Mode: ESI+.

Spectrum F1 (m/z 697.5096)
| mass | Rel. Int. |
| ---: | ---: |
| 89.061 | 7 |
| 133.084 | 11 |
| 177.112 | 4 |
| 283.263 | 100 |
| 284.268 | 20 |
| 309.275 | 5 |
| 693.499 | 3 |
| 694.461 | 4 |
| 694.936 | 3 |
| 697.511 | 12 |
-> Tentative composition C36H73O12+. This ion alone may not settle the call. Retention time: 7.3 min.
Peak assignments: 283.263 C18H35O2+; 697.511 C36H73O12+ (precursor)

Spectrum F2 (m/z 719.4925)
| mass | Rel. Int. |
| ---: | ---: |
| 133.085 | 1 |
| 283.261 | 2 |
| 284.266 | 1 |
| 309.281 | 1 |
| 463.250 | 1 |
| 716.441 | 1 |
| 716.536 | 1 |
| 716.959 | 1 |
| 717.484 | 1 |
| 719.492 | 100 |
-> Tentative composition C36H72NaO12+. This scan alone may not settle the call. Retention time: 7.3 min.

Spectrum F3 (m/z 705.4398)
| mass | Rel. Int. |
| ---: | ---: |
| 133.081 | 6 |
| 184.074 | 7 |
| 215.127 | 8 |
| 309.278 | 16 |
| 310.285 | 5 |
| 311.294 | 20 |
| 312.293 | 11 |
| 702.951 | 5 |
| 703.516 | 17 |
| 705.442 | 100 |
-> No annotation. Retention time: 7.8 min.

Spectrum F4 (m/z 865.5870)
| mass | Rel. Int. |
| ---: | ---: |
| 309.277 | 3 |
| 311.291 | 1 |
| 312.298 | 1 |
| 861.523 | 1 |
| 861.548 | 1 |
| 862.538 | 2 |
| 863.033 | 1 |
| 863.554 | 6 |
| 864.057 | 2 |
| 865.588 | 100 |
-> No confident match or formula. Retention time: 7.6 min.

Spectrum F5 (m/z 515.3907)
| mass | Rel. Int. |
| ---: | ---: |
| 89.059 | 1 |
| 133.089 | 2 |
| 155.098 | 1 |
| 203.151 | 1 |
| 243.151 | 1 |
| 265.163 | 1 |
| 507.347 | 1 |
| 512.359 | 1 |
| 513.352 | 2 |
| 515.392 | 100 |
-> Tentative composition C27H56NaO7+. This scan alone may not settle the call. Retention time: 7.2 min.

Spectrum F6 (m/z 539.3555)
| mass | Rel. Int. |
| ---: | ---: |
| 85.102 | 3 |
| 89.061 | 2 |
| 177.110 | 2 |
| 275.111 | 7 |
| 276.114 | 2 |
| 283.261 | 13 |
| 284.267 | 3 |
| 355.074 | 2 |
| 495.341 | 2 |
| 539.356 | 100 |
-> Tentative composition C28H52NaO8+. Retention time: 7.5 min.
Candidates for C28H52O8 [M+Na]+, with the chance of each: 11% CCCCCCCCCCCCCCCC(=O)OCCOC(=O)CCCCC(=O)OCCOCCO (in silico); 89% none of these
Peak assignments: 85.102 C6H13+; 275.111 C12H19O7+; 283.261 C18H35O2+; 539.356 C28H52NaO8+ (precursor)

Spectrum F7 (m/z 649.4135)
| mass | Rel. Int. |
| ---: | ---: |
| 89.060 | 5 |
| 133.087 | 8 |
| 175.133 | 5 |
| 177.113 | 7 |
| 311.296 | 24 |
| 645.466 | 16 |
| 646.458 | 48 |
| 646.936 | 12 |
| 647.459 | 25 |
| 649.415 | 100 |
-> By mass alone: 89.060 C4H9O2+. Retention time: 7.7 min.

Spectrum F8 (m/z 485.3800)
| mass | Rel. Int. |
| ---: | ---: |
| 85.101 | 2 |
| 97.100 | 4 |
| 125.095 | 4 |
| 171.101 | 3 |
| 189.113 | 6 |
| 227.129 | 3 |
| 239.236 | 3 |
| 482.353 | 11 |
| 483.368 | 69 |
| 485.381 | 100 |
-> Tentative composition C26H54NaO6+. This scan alone may not settle the call. Retention time: 7.6 min.

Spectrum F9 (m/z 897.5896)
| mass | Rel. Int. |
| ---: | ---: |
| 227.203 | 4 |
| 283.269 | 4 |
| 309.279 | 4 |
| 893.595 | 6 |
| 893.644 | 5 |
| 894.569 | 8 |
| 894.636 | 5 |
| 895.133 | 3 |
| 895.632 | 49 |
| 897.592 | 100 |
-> Tentative composition C44H90KO15+. This ion alone may not settle the call. Retention time: 7.7 min.

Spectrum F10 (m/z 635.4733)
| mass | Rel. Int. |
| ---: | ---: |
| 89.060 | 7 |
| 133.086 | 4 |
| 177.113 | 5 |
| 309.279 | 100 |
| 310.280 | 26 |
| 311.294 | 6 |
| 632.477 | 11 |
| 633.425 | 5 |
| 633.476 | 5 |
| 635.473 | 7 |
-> [M+H]+ of C34H66O10; a weak lead is CCCCCCCCC=CCCCCCCCC(=O)OCCOCCOCCOCCOCCOCCOCCOCCO or something close to it. Class: Fatty Acyls. This scan alone may not settle the call. Retention time: 7.5 min.
Candidates for C34H66O10 [M+H]+, with the chance of each: 60% CCCCCCCCC=CCCCCCCCC(=O)OCCOCCOCCOCCOCCOCCOCCOCCO; 40% none of these
Peak assignments: 309.279 C20H37O2+; 311.294 C20H39O2+; 635.473 C34H67O10+ (precursor)

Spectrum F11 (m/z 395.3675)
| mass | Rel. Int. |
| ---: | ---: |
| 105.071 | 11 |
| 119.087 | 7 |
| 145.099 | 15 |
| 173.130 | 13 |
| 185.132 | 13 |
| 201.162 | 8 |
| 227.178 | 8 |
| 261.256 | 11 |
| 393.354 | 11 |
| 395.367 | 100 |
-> Tentative composition C29H47+. Retention time: 7.7 min.

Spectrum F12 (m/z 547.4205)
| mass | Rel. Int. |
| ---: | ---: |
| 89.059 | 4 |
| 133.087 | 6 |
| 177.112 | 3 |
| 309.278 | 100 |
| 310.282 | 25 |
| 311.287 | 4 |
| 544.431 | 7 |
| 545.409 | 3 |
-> [M+H]+ of C30H58O8; a weak lead is CCCCCCCCC=CCCCCCCCC(=O)OCCOCCOCCOCCOCCOCCO or something close to it. Class: Fatty Acyls. Retention time: 7.5 min.
Candidates for C30H58O8 [M+H]+, with the chance of each: 54% CCCCCCCCC=CCCCCCCCC(=O)OCCOCCOCCOCCOCCOCCO; 46% none of these
Peak assignments: 309.278 C20H37O2+

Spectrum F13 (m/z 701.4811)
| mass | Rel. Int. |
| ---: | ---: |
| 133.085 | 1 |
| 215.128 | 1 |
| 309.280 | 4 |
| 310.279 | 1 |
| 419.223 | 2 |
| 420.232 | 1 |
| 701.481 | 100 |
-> Tentative composition C36H70NaO11+. Retention time: 7.4 min.

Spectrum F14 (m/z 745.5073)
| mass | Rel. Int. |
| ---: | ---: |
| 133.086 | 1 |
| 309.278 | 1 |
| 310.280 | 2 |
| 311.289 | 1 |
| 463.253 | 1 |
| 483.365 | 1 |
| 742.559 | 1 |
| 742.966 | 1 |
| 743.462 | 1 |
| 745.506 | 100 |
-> Tentative composition C38H74NaO12+. Retention time: 7.4 min.
Candidates for C38H74O12 [M+Na]+, with the chance of each: 22% CCCCCCCCC=CCCCCCCCC(=O)OCCOCCOCCOCCOCCOCCOCCOCCOCCOCCO (in silico); 78% none of these
Peak assignments: 133.086 C6H13O3+; 309.278 C20H37O2+; 463.253 C22H39O10+; 745.506 C38H74NaO12+ (precursor)

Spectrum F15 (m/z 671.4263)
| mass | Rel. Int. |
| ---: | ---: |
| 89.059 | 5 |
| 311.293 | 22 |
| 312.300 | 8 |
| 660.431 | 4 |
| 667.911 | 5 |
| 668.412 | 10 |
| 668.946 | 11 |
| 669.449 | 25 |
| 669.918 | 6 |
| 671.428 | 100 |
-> By mass alone: 89.059 C4H9O2+. Possible markers: 89.059 (polyethylene glycol unit). Retention time: 7.6 min.

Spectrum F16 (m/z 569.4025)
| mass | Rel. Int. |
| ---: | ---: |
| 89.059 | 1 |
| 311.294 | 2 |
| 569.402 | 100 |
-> Tentative composition C30H58NaO8+. This scan alone may not settle the call. Retention time: 7.5 min.
Candidates for C30H58O8 [M+Na]+, with the chance of each: 26% CCCCCCCCC=CCCCCCCCC(=O)OCCOCCOCCOCCOCCOCCO; 74% none of these
Peak assignments: 311.294 C20H39O2+; 569.402 C30H58NaO8+ (precursor)

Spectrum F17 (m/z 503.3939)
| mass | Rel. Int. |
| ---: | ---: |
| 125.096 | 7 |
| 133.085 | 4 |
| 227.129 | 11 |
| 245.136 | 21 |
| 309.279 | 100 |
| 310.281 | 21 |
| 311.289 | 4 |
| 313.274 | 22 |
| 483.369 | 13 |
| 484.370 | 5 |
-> Ion C28H55O7+, likely [M+H]+ of C28H54O7; structure open. This ion alone may not settle the call. Retention time: 7.5 min.
Peak assignments: 125.096 C8H13O+; 245.136 C12H21O5+; 309.279 C20H37O2+ loss of C8H18O5

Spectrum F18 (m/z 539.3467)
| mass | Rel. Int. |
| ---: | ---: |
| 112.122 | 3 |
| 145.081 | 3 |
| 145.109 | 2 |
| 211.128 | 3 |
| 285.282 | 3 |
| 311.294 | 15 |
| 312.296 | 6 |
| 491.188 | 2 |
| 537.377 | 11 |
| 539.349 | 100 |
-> Unknown. Retention time: 7.7 min.

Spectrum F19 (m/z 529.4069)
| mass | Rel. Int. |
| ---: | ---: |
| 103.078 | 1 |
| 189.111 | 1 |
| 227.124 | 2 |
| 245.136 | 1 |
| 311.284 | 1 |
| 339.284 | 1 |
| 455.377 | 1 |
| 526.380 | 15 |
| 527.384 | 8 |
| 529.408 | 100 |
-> Tentative composition C28H58NaO7+. This ion alone may not settle the call. Retention time: 7.6 min.

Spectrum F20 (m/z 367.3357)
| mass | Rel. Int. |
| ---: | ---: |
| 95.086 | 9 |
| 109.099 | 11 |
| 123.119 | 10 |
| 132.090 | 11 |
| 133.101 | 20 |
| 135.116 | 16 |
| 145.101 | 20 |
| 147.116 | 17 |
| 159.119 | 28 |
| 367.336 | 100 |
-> The ion is C27H43+. Retention time: 7.8 min.

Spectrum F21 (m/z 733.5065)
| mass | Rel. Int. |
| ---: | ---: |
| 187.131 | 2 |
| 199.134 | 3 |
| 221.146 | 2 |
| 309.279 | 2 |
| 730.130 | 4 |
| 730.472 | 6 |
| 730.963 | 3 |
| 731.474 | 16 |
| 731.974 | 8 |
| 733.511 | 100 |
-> Unknown. Retention time: 7.6 min.

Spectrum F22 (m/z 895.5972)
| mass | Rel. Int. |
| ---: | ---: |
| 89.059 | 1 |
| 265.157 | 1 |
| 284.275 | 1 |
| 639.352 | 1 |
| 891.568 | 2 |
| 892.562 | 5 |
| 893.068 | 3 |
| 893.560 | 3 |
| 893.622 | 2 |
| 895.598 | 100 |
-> Tentative composition C44H88NaO16+. This ion alone may not settle the call. Retention time: 7.2 min.

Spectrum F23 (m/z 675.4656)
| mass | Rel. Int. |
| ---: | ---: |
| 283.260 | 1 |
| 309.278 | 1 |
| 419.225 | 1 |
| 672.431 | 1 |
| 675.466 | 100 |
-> [M+Na]+ of C34H68O11; a weak lead is CCCCCCCCCCCCCCCC(=O)OCCOCCOCCOCCOCCOCCOCCOCCOCCO or something close to it. This scan alone may not settle the call. Retention time: 7.3 min.
Candidates for C34H68O11 [M+Na]+, with the chance of each: 63% CCCCCCCCCCCCCCCC(=O)OCCOCCOCCOCCOCCOCCOCCOCCOCCO; 37% none of these
Peak assignments: 309.278 C20H37O2+; 419.225 C18H36NaO9+; 675.466 C34H68NaO11+ (precursor)

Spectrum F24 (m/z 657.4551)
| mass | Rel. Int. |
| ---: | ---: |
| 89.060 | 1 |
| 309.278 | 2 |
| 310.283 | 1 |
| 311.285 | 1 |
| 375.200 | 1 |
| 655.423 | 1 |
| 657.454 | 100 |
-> [M+Na]+ of C34H66O10; a weak lead is CCCCCCCCC=CCCCCCCCC(=O)OCCOCCOCCOCCOCCOCCOCCOCCO or something close to it. Retention time: 7.5 min.
Candidates for C34H66O10 [M+Na]+, with the chance of each: 58% CCCCCCCCC=CCCCCCCCC(=O)OCCOCCOCCOCCOCCOCCOCCOCCO; 42% none of these
Peak assignments: 309.278 C20H37O2+; 375.200 C18H31O8+; 657.454 C34H66NaO10+ (precursor)

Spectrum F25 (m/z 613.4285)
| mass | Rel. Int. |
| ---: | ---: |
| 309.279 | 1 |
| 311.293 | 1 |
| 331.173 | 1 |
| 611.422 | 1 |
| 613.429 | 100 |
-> Ion C32H62NaO9+, likely [M+Na]+ of C32H62O9; structure open. Class: Fatty Acyls. Retention time: 7.5 min.
Candidates for C32H62O9 [M+Na]+, with the chance of each: 22% CCCCCCCCC=CCCCCCCCC(=O)OCCOCCOCCOCCOCCOCCOCCO (in silico); 78% none of these
Peak assignments: 311.293 C20H39O2+; 331.173 C16H27O7+

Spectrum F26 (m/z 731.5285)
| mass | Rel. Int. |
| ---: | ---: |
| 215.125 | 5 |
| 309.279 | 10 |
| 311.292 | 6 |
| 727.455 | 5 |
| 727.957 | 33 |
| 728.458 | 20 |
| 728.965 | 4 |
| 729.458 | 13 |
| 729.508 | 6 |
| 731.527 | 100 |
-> Unknown. Retention time: 7.7 min.

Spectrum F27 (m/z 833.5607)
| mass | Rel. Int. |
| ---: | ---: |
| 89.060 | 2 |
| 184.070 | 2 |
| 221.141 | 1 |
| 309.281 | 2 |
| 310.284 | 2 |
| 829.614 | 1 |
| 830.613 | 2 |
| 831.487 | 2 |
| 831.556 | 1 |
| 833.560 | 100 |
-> By mass alone: 89.060 C4H9O2+. Possible markers: 89.060 (polyethylene glycol unit). Retention time: 7.4 min.

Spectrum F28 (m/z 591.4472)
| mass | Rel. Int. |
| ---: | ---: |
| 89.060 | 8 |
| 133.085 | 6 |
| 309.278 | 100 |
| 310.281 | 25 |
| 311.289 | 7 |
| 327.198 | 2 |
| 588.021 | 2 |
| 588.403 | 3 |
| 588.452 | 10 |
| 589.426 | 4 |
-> Ion C32H63O9+, likely [M+H]+ of C32H62O9; structure open. Class: Fatty Acyls. Retention time: 7.5 min.
Candidates for C32H62O9 [M+H]+, with the chance of each: 18% CCCCCCCCC=CCCCCCCCC(=O)OCCOCCOCCOCCOCCOCCOCCO (in silico); 82% none of these
Peak assignments: 309.278 C20H37O2+

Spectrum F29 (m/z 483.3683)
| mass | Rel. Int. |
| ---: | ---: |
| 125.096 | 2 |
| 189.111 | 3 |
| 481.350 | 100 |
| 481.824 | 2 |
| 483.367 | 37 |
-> Tentative composition C28H51O6+. This scan alone may not settle the call. Retention time: 7.6 min.

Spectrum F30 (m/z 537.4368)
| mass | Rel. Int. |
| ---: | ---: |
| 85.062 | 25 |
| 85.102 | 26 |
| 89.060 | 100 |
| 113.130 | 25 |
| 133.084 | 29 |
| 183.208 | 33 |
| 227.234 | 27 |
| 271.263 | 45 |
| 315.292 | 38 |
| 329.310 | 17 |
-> Tentative composition C29H61O8+. This ion alone may not settle the call. Retention time: 7.2 min.

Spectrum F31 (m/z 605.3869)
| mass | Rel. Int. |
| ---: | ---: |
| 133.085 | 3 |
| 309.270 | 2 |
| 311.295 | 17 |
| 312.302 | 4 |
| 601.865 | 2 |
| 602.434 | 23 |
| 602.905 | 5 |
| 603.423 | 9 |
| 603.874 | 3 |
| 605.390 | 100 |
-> Unknown. Retention time: 7.7 min.

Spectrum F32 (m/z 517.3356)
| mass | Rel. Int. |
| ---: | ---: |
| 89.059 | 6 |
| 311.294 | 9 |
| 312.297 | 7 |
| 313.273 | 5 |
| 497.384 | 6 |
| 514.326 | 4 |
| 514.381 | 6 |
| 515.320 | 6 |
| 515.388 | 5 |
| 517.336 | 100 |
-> Tentative composition C27H49O9+. This scan alone may not settle the call. Retention time: 7.7 min.

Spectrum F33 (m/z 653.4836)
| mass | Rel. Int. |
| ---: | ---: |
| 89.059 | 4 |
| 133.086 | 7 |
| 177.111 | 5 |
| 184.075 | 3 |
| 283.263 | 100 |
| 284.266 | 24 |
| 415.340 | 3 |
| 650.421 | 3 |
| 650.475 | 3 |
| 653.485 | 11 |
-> [M+H]+ of C34H68O11; a weak lead is CCCCCCCCCCCCCCCC(=O)OCCOCCOCCOCCOCCOCCOCCOCCOCCO or something close to it. Retention time: 7.3 min.
Candidates for C34H68O11 [M+H]+, with the chance of each: 64% CCCCCCCCCCCCCCCC(=O)OCCOCCOCCOCCOCCOCCOCCOCCOCCO; 36% none of these
Peak assignments: 133.086 C6H13O3+; 177.111 C8H17O4+; 283.263 C18H35O2+; 653.485 C34H69O11+ (precursor)

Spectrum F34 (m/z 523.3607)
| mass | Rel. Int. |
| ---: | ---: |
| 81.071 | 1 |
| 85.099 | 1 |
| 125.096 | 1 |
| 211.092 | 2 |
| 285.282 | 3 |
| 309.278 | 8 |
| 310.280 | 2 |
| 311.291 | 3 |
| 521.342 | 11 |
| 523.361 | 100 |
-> Tentative composition C28H52NaO7+. This scan alone may not settle the call. Retention time: 7.6 min.
